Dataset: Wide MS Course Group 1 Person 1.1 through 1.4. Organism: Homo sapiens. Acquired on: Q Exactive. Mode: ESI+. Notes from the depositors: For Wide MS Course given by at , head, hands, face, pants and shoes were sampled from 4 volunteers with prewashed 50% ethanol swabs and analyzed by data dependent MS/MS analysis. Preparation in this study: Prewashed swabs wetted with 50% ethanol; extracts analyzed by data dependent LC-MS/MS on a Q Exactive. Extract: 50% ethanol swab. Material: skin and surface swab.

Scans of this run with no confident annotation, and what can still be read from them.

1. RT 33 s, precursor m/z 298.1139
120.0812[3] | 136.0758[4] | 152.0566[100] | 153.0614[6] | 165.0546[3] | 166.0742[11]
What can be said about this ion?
Best ion formula, uncertain: C11H16N5O5+.
Fragment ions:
- 136.0758 = C8H10NO+
- 152.0566 = C5H6N5O+
- 166.0742 = C8H10N2O2+•

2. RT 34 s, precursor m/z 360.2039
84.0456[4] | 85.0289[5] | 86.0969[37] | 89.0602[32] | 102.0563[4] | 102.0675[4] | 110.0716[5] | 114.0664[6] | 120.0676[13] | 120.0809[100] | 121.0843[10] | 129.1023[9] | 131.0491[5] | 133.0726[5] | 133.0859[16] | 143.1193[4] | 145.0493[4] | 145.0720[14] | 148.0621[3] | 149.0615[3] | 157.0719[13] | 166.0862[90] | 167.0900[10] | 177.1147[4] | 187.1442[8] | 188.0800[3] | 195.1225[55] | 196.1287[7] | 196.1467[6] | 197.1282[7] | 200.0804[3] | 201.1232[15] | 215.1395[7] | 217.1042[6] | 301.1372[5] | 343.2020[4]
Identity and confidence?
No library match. Formula: undetermined. By mass alone: 133.0859 C6H13O3+, 129.1023 C6H13N2O+, 120.0809 C8H10N+, 114.0664 C4H8N3O+, 110.0716 C5H8N3+, 89.0602 C4H9O2+, 86.0969 C5H12N+, 85.0289 C4H5O2+.

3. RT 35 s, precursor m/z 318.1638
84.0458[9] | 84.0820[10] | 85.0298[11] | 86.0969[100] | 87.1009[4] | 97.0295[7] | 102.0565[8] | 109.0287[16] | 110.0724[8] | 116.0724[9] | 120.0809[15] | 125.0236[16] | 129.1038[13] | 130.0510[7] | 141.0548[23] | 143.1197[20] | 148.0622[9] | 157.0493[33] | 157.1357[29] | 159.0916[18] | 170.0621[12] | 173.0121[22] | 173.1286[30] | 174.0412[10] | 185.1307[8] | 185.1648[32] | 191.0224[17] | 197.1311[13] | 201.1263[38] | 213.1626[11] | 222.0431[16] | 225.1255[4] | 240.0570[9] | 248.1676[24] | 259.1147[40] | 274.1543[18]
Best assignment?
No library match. Formula: undetermined. By mass alone: 173.1286 C8H17N2O2+, 159.0916 C10H11N2+, 120.0809 C8H10N+, 109.0287 C6H5O2+, 86.0969 C5H12N+.

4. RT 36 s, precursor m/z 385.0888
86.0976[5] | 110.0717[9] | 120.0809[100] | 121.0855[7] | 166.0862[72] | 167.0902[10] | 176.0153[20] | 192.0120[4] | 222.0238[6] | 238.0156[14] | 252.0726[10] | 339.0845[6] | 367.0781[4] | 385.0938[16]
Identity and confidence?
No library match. Formula: undetermined. By mass alone: 120.0809 C8H10N+, 110.0717 C5H8N3+.

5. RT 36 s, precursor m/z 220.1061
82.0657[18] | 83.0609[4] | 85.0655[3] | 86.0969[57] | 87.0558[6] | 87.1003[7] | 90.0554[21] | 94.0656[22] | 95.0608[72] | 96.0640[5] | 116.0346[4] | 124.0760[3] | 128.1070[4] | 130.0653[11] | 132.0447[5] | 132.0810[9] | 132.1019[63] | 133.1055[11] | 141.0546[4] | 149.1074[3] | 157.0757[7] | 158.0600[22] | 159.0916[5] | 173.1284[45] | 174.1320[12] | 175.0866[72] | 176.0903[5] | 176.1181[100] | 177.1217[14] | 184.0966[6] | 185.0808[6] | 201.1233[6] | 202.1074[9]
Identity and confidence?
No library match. Formula: undetermined. By mass alone: 157.0757 C10H9N2+, 95.0608 C5H7N2+, 94.0656 C6H8N+, 90.0554 C3H8NO2+, 87.0558 C3H7N2O+, 86.0969 C5H12N+, 82.0657 C5H8N+.

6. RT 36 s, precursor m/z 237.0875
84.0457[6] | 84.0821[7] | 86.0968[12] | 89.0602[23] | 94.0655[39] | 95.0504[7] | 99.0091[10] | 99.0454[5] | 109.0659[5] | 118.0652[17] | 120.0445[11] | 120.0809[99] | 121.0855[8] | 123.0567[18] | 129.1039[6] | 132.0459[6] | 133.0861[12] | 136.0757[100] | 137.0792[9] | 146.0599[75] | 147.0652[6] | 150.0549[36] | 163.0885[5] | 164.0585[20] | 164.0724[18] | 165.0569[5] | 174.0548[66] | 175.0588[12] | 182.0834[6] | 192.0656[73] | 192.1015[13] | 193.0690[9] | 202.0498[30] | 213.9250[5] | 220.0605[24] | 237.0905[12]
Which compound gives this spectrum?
Probably not a sample metabolite as such: calcium adduct ion, CaC7H19NO5+.

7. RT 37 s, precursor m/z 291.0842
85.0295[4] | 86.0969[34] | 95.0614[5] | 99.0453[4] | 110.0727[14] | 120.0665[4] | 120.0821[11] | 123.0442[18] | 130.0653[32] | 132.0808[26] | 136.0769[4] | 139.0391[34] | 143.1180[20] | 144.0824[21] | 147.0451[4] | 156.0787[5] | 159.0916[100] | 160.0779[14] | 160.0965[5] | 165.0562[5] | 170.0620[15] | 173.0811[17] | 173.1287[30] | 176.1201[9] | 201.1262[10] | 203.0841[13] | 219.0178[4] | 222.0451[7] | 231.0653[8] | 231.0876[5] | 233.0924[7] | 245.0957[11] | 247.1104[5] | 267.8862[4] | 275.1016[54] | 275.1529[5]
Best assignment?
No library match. Formula: undetermined. By mass alone: 173.0811 C8H13O4+, 159.0916 C10H11N2+, 143.1180 C7H15N2O+, 139.0391 C7H7O3+, 132.0808 C9H10N+, 130.0653 C9H8N+, 123.0442 C7H7O2+, 86.0969 C5H12N+.

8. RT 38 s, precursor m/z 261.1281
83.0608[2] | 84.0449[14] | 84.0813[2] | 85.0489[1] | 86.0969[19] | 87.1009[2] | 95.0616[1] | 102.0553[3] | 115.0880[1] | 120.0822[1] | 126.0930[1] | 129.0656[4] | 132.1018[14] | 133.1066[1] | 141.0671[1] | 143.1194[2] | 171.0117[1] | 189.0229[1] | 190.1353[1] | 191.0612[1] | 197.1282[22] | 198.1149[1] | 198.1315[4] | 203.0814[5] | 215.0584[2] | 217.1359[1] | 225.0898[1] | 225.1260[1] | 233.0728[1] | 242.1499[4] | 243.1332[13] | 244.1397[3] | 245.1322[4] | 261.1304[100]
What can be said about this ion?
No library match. Formula: undetermined. By mass alone: 132.1018 C6H14NO2+, 129.0656 C5H9N2O2+, 102.0553 C4H8NO2+, 86.0969 C5H12N+, 84.0813 C5H10N+, 84.0449 C4H6NO+, 83.0608 C4H7N2+.

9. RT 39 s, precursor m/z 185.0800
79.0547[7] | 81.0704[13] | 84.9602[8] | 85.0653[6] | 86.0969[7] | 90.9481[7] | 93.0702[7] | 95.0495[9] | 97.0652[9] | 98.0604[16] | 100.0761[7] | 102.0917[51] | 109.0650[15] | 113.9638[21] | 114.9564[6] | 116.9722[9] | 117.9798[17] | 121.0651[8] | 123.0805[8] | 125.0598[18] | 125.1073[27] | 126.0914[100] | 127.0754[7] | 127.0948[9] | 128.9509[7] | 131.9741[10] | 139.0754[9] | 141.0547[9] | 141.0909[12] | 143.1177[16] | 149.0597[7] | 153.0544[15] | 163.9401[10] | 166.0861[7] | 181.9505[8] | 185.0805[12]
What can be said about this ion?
The ion is C9H13O4+. A better scan would help confirm this. Much of the strong signal is not assigned to this ion.

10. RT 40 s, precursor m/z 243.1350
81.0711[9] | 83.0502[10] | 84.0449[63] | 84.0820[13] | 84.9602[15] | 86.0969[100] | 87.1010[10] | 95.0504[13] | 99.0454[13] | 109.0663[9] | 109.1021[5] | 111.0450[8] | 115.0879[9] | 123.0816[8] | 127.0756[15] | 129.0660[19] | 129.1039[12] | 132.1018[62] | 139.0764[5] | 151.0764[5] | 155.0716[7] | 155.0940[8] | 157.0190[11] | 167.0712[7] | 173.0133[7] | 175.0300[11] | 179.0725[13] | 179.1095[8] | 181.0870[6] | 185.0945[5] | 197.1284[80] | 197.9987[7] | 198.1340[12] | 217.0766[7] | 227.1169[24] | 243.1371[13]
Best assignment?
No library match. Formula: undetermined. By mass alone: 132.1018 C6H14NO2+, 129.0660 C5H9N2O2+, 127.0756 C7H11O2+, 86.0969 C5H12N+, 84.0449 C4H6NO+.

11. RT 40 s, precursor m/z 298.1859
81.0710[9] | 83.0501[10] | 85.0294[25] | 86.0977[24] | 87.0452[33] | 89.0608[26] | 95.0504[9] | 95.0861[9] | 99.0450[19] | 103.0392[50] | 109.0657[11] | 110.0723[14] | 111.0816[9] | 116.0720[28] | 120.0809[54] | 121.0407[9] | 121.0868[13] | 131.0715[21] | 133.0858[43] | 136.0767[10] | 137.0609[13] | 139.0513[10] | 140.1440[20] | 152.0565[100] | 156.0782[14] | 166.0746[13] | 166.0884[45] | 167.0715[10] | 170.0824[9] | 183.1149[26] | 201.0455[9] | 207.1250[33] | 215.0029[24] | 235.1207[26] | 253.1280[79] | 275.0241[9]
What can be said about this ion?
Best ion formula, uncertain: C12H28NO7+. The call may need more than this one scan.

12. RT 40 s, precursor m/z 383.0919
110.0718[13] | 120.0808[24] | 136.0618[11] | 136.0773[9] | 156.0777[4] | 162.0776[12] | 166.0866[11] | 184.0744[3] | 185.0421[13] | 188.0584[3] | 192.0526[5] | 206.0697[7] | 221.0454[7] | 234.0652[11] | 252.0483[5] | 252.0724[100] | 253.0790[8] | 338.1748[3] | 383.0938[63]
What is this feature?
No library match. Formula: undetermined. By mass alone: 166.0866 C9H12NO2+, 162.0776 C7H8N5+, 136.0618 C5H6N5+, 120.0808 C8H10N+.

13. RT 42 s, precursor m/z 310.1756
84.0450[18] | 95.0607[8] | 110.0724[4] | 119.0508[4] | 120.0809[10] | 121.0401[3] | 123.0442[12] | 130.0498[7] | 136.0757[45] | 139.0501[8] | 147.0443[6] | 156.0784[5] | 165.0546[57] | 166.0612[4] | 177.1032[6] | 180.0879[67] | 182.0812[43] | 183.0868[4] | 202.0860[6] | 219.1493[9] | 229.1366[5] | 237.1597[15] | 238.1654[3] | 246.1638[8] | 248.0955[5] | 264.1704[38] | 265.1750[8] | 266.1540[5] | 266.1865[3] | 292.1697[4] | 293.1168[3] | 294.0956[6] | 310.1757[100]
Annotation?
Likely formula C15H23N3O4 ([M+H]+, ion C15H24N3O4+).
Fragment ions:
- 84.0450 = C4H6NO+
- 95.0607 = C5H7N2+
- 120.0809 = C8H10N+
- 123.0442 = C7H7O2+
- 130.0498 = C5H8NO3+
- 136.0757 = C8H10NO+
- 139.0501 = C6H7N2O2+
- 147.0443 = C9H7O2+
- 165.0546 = C9H9O3+
- 166.0612 = C7H8N3O2+
- 177.1032 = C10H13N2O+
- 182.0812 = C9H12NO3+
- 202.0860 = C12H12NO2+
- 219.1493 = C13H19N2O+ (loss of C2H5NO3)
- 237.1597 = C13H21N2O2+ (loss of C2H3NO2)
- 264.1704 = C14H22N3O2+ (loss of CH2O2)
- 266.1865 = C14H24N3O2+ (loss of CO2)
- 310.1757 = precursor
Chance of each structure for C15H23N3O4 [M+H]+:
- H-Lys-Tyr-OH, NCCCCC(N)C(=O)NC(Cc1ccc(O)cc1)C(=O)O 0.14
- tyrosyllysine, NCCCCC(NC(=O)C(N)Cc1ccc(O)cc1)C(=O)O 0.03
- none of these 0.83

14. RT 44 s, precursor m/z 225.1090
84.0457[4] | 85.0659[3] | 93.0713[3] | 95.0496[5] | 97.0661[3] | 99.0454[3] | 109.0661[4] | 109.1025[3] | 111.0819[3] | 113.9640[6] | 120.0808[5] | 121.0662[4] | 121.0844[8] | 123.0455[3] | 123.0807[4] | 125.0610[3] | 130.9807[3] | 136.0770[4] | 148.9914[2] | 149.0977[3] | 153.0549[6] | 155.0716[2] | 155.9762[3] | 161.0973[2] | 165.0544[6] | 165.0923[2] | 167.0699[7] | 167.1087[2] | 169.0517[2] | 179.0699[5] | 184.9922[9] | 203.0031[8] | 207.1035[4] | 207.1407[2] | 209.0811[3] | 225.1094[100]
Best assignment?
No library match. Formula: undetermined.

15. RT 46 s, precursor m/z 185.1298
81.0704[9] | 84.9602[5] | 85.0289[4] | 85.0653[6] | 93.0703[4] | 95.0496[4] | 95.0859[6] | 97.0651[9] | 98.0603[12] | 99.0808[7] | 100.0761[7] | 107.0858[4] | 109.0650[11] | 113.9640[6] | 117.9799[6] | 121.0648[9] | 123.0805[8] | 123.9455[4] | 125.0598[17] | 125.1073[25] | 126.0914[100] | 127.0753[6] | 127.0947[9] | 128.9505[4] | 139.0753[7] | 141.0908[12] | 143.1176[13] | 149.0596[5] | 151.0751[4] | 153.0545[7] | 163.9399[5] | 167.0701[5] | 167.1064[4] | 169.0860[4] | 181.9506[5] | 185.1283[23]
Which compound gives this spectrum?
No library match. Formula: undetermined. By mass alone: 143.1176 C7H15N2O+, 141.0908 C8H13O2+, 127.0753 C7H11O2+, 126.0914 C7H12NO+, 125.0598 C7H9O2+, 109.0650 C7H9O+, 100.0761 C5H10NO+, 99.0808 C6H11O+, 98.0603 C5H8NO+, 97.0651 C6H9O+, 95.0859 C7H11+, 85.0653 C5H9O+, 81.0704 C6H9+.
